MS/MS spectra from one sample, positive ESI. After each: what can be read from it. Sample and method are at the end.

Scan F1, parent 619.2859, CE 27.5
55.054 [6] [C4H7+]
56.965 [2]
57.033 [3]
67.054 [15] [C5H7+]
67.058 [3]
69.070 [9] [C5H9+]
79.054 [5] [C6H7+]
81.069 [16] [C6H9+]
83.085 [5] [C6H11+]
91.054 [4] [C7H7+]
93.069 [5] [C7H9+]
95.085 [13] [C7H11+]
105.069 [3]
107.085 [3]
109.102 [5] [C8H13+]
119.086 [3]
120.966 [2]
121.102 [3]
133.100 [2]
203.053 [6] [C6H12NaO6+]
213.001 [3]
265.009 [5] [C6H11NaO8P+]
283.019 [100] [C6H13NaO9P+]
301.017 [4]
324.045 [3]
337.213 [3]
337.274 [22] [C21H37O3+]
439.223 [3]
619.286 [42] [precursor]
ID: Probably LPI 18:2, C27H49O12P, as [M+Na]+.

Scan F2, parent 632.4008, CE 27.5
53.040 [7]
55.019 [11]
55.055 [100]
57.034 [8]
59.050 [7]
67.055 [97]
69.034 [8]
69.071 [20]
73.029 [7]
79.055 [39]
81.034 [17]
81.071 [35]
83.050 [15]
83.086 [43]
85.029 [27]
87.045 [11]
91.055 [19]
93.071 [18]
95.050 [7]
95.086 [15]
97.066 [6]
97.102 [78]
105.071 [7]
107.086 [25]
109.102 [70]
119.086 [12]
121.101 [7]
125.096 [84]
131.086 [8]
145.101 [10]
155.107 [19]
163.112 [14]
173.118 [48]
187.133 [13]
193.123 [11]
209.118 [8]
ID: Small ions: 173.118 C9H17O3+, 163.112 C11H15O+, 155.107 C9H15O2+, 145.101 C11H13+, 131.086 C10H11+, 125.096 C8H13O+, 121.101 C9H13+, 119.086 C9H11+, 109.102 C8H13+, 107.086 C8H11+, 105.071 C8H9+, 97.102 C7H13+, 97.066 C6H9O+, 95.086 C7H11+, 95.050 C6H7O+, 93.071 C7H9+, 91.055 C7H7+, 87.045 C4H7O2+, 85.029 C4H5O2+, 83.086 C6H11+, 83.050 C5H7O+, 79.055 C6H7+.

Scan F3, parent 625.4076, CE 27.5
53.040 [1] [C4H5+]
55.055 [1] [C4H7+]
67.055 [1] [C5H7+]
69.071 [1] [C5H9+]
79.055 [2] [C6H7+]
81.071 [3] [C6H9+]
91.055 [1] [C7H7+]
93.070 [2] [C7H9+]
95.086 [1] [C7H11+]
97.065 [1] [C6H9O+]
97.102 [1] [C7H13+]
100.113 [2]
105.070 [2] [C8H9+]
107.086 [1] [C8H11+]
109.102 [1] [C8H13+]
119.086 [1] [C9H11+]
131.086 [1] [C10H11+]
133.102 [1] [C10H13+]
143.086 [1] [C11H11+]
147.118 [1] [C11H15+]
155.085 [1] [C12H11+]
157.101 [1] [C12H13+]
169.102 [1] [C13H13+]
183.118 [1] [C14H15+]
195.099 [4] [C9H16NaO3+]
209.115 [7] [C10H18NaO3+]
275.199 [1] [C16H28NaO2+]
315.194 [2] [C18H28NaO3+]
317.210 [1] [C18H30NaO3+]
333.203 [4]
339.142 [1] [C15H24NaO7+]
503.238 [1]
595.010 [1]
607.403 [1]
625.407 [100] [precursor]
ID: Best ion formula, uncertain: C36H58NaO7+.

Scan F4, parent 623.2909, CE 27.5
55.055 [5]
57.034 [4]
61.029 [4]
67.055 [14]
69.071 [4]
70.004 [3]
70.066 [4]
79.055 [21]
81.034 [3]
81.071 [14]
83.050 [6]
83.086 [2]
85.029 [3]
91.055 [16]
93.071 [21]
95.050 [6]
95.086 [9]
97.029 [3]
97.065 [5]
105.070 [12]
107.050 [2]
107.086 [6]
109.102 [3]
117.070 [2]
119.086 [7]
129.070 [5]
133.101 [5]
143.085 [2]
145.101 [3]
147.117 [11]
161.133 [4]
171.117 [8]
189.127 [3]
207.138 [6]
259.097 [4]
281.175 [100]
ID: Formula candidates: C28H47O15+ (88% of fragment height); C41H39N2O4+ (88% of fragment height). If right, neutral C28H46O15, [M+H]+. Under C28H47O15+: fragment formulas: 281.175 C16H25O4+, 259.097 C15H15O4+, 207.138 C13H19O2+, 171.117 C13H15+, 147.117 C11H15+, 133.101 C10H13+, 129.070 C10H9+, 119.086 C9H11+, 107.086 C8H11+, 105.070 C8H9+, 97.065 C6H9O+, 95.086 C7H11+, 95.050 C6H7O+, 93.071 C7H9+, 91.055 C7H7+, 83.050 C5H7O+, 81.071 C6H9+, 79.055 C6H7+, 69.071 C5H9+, 67.055 C5H7+, 61.029 C2H5O2+, 57.034 C3H5O+, 55.055 C4H7+.

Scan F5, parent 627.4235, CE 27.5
67.055 [2] [C5H7+]
69.071 [1] [C5H9+]
70.967 [1]
79.055 [2] [C6H7+]
81.071 [2] [C6H9+]
83.050 [1] [C5H7O+]
91.055 [2] [C7H7+]
93.071 [2] [C7H9+]
95.050 [1] [C6H7O+]
95.086 [2] [C7H11+]
97.066 [1] [C6H9O+]
97.103 [1]
105.070 [1] [C8H9+]
107.086 [1] [C8H11+]
109.102 [1] [C8H13+]
119.086 [1] [C9H11+]
125.096 [1] [C8H13O+]
133.101 [1] [C10H13+]
143.086 [1] [C11H11+]
275.201 [1] [C18H27O2+]
317.208 [1]
331.187 [1]
333.205 [2] [C18H30NaO4+]
335.221 [1] [C18H32NaO4+]
335.260 [1] [C21H35O3+]
349.236 [1] [C19H34NaO4+]
349.867 [1]
529.387 [2] [C31H54NaO5+ (C5H6O2 lost)]
609.411 [4]
620.014 [1]
627.423 [100] [precursor]
ID: Best ion formula, uncertain: C36H60NaO7+.

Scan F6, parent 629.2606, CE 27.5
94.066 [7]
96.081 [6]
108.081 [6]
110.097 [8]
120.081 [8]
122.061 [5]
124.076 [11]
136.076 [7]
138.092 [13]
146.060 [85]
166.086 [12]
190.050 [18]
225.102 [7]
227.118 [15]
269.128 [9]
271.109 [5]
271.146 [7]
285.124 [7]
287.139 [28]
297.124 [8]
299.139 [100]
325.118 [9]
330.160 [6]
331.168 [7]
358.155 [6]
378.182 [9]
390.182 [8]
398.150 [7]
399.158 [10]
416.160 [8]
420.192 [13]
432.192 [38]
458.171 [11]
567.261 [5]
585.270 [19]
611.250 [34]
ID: Small ions: 146.060 C9H8NO+, 138.092 C8H12NO+, 136.076 C8H10NO+, 124.076 C7H10NO+, 120.081 C8H10N+, 110.097 C7H12N+, 108.081 C7H10N+, 96.081 C6H10N+, 94.066 C6H8N+.

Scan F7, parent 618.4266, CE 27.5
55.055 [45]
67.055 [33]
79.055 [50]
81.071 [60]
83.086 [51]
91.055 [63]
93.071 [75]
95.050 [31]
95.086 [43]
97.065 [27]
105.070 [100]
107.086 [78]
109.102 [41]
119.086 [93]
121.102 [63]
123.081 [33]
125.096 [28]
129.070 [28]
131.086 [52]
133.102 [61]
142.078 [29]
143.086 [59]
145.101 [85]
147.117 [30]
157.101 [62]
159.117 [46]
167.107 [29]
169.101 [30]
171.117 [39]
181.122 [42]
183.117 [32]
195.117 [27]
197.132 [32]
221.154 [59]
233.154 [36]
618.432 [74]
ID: Small ions: 171.117 C13H15+, 169.101 C13H13+, 167.107 C10H15O2+, 159.117 C12H15+, 157.101 C12H13+, 147.117 C11H15+, 145.101 C11H13+, 143.086 C11H11+, 133.102 C10H13+, 131.086 C10H11+, 129.070 C10H9+, 125.096 C8H13O+, 123.081 C8H11O+, 121.102 C9H13+, 119.086 C9H11+, 109.102 C8H13+, 107.086 C8H11+, 105.070 C8H9+, 97.065 C6H9O+, 95.086 C7H11+, 95.050 C6H7O+, 93.071 C7H9+, 91.055 C7H7+, 83.086 C6H11+, 81.071 C6H9+, 79.055 C6H7+. Formula candidates: C38H56N3O4+ (91% of fragment height).

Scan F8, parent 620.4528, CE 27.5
55.055 [27] [C4H7+]
67.055 [50] [C5H7+]
69.071 [37] [C5H9+]
79.055 [53] [C6H7+]
81.034 [12] [C5H5O+]
81.071 [41] [C6H9+]
83.050 [10] [C5H7O+]
83.086 [16] [C6H11+]
91.055 [39] [C7H7+]
93.071 [53] [C7H9+]
95.050 [21] [C6H7O+]
95.086 [33] [C7H11+]
97.065 [11] [C6H9O+]
105.070 [49] [C8H9+]
107.050 [43] [C7H7O+]
107.086 [30] [C8H11+]
109.065 [9] [C7H9O+]
109.102 [20] [C8H13+]
117.070 [17] [C9H9+]
119.086 [40] [C9H11+]
121.102 [28] [C9H13+]
131.085 [15] [C10H11+]
133.102 [27] [C10H13+]
135.080 [16] [C9H11O+]
135.117 [10] [C10H15+]
137.096 [10] [C9H13O+]
143.086 [13] [C11H11+]
145.101 [19] [C11H13+]
147.117 [10] [C11H15+]
149.096 [27] [C10H13O+]
159.117 [15] [C12H15+]
163.112 [13] [C11H15O+]
257.191 [14] [C18H25O+]
275.201 [100] [C18H27O2+]
291.196 [40] [C18H27O3+]
293.211 [37] [C18H29O3+]
ID: Best ion formula, uncertain: C36H62NO7+.

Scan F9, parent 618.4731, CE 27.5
55.055 [37] [C4H7+]
57.071 [13] [C4H9+]
67.055 [41] [C5H7+]
69.071 [29] [C5H9+]
79.055 [42] [C6H7+]
81.071 [54] [C6H9+]
83.086 [29] [C6H11+]
87.045 [76] [C4H7O2+]
91.055 [40] [C7H7+]
93.071 [54] [C7H9+]
95.050 [22] [C6H7O+]
95.086 [29] [C7H11+]
105.070 [44] [C8H9+]
107.050 [18] [C7H7O+]
107.086 [28] [C8H11+]
109.065 [11] [C7H9O+]
109.101 [10] [C8H13+]
117.070 [14] [C9H9+]
119.086 [39] [C9H11+]
121.065 [10] [C8H9O+]
121.101 [29] [C9H13+]
131.086 [22] [C10H11+]
133.101 [32] [C10H13+]
135.081 [13] [C9H11O+]
135.117 [13] [C10H15+]
145.102 [25] [C11H13+]
147.117 [19] [C11H15+]
149.096 [18] [C10H13O+]
159.117 [15] [C12H15+]
163.112 [19] [C11H15O+]
173.133 [10] [C13H17+]
257.190 [14] [C18H25O+]
275.201 [100] [C18H27O2+]
277.216 [12]
307.227 [39] [C19H31O3+]
506.391 [20]
ID: Best ion formula, uncertain: C37H64NO6+.

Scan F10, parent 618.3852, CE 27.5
55.019 [13] [C3H3O+]
55.055 [100] [C4H7+]
57.034 [11] [C3H5O+]
57.071 [9] [C4H9+]
59.050 [8] [C3H7O+]
67.055 [97] [C5H7+]
69.034 [9] [C4H5O+]
69.071 [23] [C5H9+]
79.055 [39] [C6H7+]
81.034 [20] [C5H5O+]
81.071 [46] [C6H9+]
83.050 [14] [C5H7O+]
83.086 [46] [C6H11+]
85.029 [31] [C4H5O2+]
87.045 [42] [C4H7O2+]
91.055 [27] [C7H7+]
93.070 [20] [C7H9+]
95.050 [11] [C6H7O+]
95.086 [21] [C7H11+]
97.102 [71] [C7H13+]
105.070 [19] [C8H9+]
107.086 [35] [C8H11+]
109.102 [67] [C8H13+]
119.086 [20] [C9H11+]
121.102 [12] [C9H13+]
125.096 [73] [C8H13O+]
131.086 [9] [C10H11+]
135.117 [8] [C10H15+]
143.107 [8] [C8H15O2+]
145.101 [13] [C11H13+]
155.107 [11] [C9H15O2+]
163.112 [19] [C11H15O+]
173.118 [50] [C9H17O3+]
187.132 [10]
193.122 [10]
209.117 [11] [C12H17O3+]
ID: Ion C31H56NO11+, likely [M+NH4]+ of C31H52O11; structure open.

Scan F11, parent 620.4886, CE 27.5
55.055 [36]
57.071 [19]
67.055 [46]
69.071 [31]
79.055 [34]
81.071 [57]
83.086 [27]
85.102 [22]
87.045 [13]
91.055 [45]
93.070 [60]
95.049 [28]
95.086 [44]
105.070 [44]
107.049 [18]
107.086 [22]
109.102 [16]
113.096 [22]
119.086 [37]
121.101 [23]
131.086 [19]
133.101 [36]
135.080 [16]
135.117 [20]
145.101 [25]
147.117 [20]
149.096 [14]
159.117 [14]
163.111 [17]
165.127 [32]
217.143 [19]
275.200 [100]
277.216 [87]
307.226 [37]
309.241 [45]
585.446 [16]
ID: Small ions: 159.117 C12H15+, 149.096 C10H13O+, 147.117 C11H15+, 145.101 C11H13+, 135.117 C10H15+, 133.101 C10H13+, 131.086 C10H11+, 121.101 C9H13+, 119.086 C9H11+, 113.096 C7H13O+, 109.102 C8H13+, 107.086 C8H11+, 107.049 C7H7O+, 105.070 C8H9+, 95.086 C7H11+, 95.049 C6H7O+, 93.070 C7H9+, 91.055 C7H7+, 87.045 C4H7O2+, 85.102 C6H13+, 83.086 C6H11+, 81.071 C6H9+, 79.055 C6H7+, 69.071 C5H9+.

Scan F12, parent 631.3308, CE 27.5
67.055 [1]
69.071 [1]
70.066 [1]
79.055 [1]
81.071 [1] [C6H9+]
84.082 [1]
85.029 [1]
86.097 [1]
91.055 [1]
93.071 [1]
95.086 [1]
97.065 [1] [C6H9O+]
98.976 [1]
147.044 [1]
259.097 [1]
317.234 [1] [C17H33O5+]
319.212 [1]
335.246 [1]
365.264 [1]
383.113 [1]
383.277 [6] [C20H40NaO5+]
411.274 [1]
425.288 [1]
503.178 [1]
527.316 [6]
545.330 [14] [C26H50NaO10+ (C3H2O3 lost)]
569.329 [4]
587.340 [26] [C28H52NaO11+ (CO2 lost)]
613.317 [3]
631.330 [100] [precursor]
ID: Ion C29H52NaO13+, likely [M+Na]+ of C29H52O13; structure open.

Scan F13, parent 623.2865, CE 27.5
67.055 [3] [C5H7+]
79.055 [2] [C6H7+]
81.071 [2] [C6H9+]
91.055 [1] [C7H7+]
93.071 [2] [C7H9+]
95.050 [1] [C6H7O+]
105.070 [2] [C8H9+]
107.086 [2] [C8H11+]
275.201 [1] [C18H27O2+]
277.217 [2] [C18H29O2+]
293.213 [1] [C18H29O3+]
403.194 [1]
405.206 [2] [C24H27N3O3+•]
417.212 [2]
419.225 [2]
429.211 [1] [C31H27NO+•]
433.202 [5] [C27H29O5+]
443.184 [1]
445.204 [3] [C29H25N4O+]
446.213 [2] [C31H28NO2+]
447.220 [3] [C29H27N4O+]
458.211 [6]
459.216 [4] [C27H29N3O4+•]
460.227 [3]
463.216 [2] [C31H29NO3+•]
475.214 [2]
476.220 [2] [C27H30N3O5+]
477.227 [2] [C27H31N3O5+•]
518.231 [5] [C29H32N3O6+]
521.221 [1] [C31H29N4O4+]
533.253 [6] [C30H35N3O6+•]
535.270 [2]
545.257 [4] [C34H33N4O3+ (C2H6O3 lost)]
563.266 [5] [C34H35N4O4+ (C2H4O2 lost)]
605.277 [11] [C36H37N4O5+ (H2O lost)]
623.287 [100] [precursor]
ID: Ion C36H39N4O6+, likely [M+H]+ of C36H38N4O6; structure open. Likely class: Tetrapyrroles and derivatives.

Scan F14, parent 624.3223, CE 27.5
61.029 [5] [C2H5O2+]
67.055 [7] [C5H7+]
69.034 [16] [C4H5O+]
71.050 [5] [C4H7O+]
73.029 [7] [C3H5O2+]
79.055 [6] [C6H7+]
81.034 [12] [C5H5O+]
81.071 [8] [C6H9+]
85.029 [24] [C4H5O2+]
91.055 [7] [C7H7+]
93.070 [7] [C7H9+]
94.066 [7] [C6H8N+]
95.086 [6] [C7H11+]
97.029 [12] [C5H5O2+]
100.040 [9] [C4H6NO2+]
127.040 [6] [C6H7O3+]
142.050 [5] [C6H8NO3+]
144.066 [7] [C6H10NO3+]
146.082 [5] [C6H12NO3+]
168.066 [5] [C8H10NO3+]
172.061 [63] [C7H10NO4+]
232.082 [7] [C9H14NO6+]
320.222 [6] [C19H30NO3+]
338.232 [8]
348.217 [11]
356.243 [7]
366.227 [22]
384.238 [29] [C20H34NO6+]
398.254 [6] [C21H36NO6+]
402.249 [10]
426.249 [18] [C22H36NO7+]
444.259 [71] [C22H38NO8+]
462.270 [53] [C22H40NO9+]
564.303 [7] [C26H46NO12+ (C2H4O2 lost)]
606.313 [6] [C28H48NO13+ (H2O lost)]
624.323 [100] [precursor]
ID: Best ion formula, uncertain: C28H50NO14+.

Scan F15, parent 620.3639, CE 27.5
53.039 [9] [C4H5+]
55.019 [19] [C3H3O+]
55.055 [16] [C4H7+]
57.034 [9] [C3H5O+]
67.055 [60] [C5H7+]
69.034 [37] [C4H5O+]
69.071 [17] [C5H9+]
71.050 [12] [C4H7O+]
73.029 [10] [C3H5O2+]
79.055 [39] [C6H7+]
81.034 [40] [C5H5O+]
81.071 [60] [C6H9+]
85.029 [18] [C4H5O2+]
91.055 [20] [C7H7+]
93.070 [42] [C7H9+]
95.086 [45] [C7H11+]
97.029 [41] [C5H5O2+]
99.045 [62] [C5H7O2+]
105.070 [16] [C8H9+]
107.086 [23] [C8H11+]
109.029 [35] [C6H5O2+]
109.102 [24] [C8H13+]
119.086 [14] [C9H11+]
121.102 [21] [C9H13+]
123.117 [13] [C9H15+]
127.039 [100] [C6H7O3+]
131.085 [11] [C10H11+]
133.101 [10] [C10H13+]
135.117 [17] [C10H15+]
145.050 [18] [C6H9O4+]
261.221 [25] [C18H29O+]
283.019 [31]
284.022 [9]
394.296 [12] [C23H40NO4+]
405.264 [9]
423.274 [64] [C24H39O6+]
ID: Tentatively CCC=CCC=CCC=CCCCCCCCC(=O)OCC1OC(CO)(OC2OC(CO)C(O)C(O)C2O)C(O)C1O or a related isomer (C30H50O12, [M+NH4]+).
Ranked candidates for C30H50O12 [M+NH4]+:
  8% CCC=CCC=CCC=CCCCCCCCC(=O)OCC1OC(CO)(OC2OC(CO)C(O)C(O)C2O)C(O)C1O
  7% CCC=CCC=CCC=CCCCCCCCC(=O)OCC1OC(OC2(CO)OC(CO)C(O)C2O)C(O)C(O)C1O
  7% CCC=CCC=CCC=CCCCCCCCC(=O)OCC1(OC2OC(CO)C(O)C(O)C2O)OC(CO)C(O)C1O
  78% none of these

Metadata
Study organism: Broussonetia papyrifera
Instrument: Q Exactive
Study: Reference metabolome of Broussonetia papyrifera, several tissues, redundant spectra removed
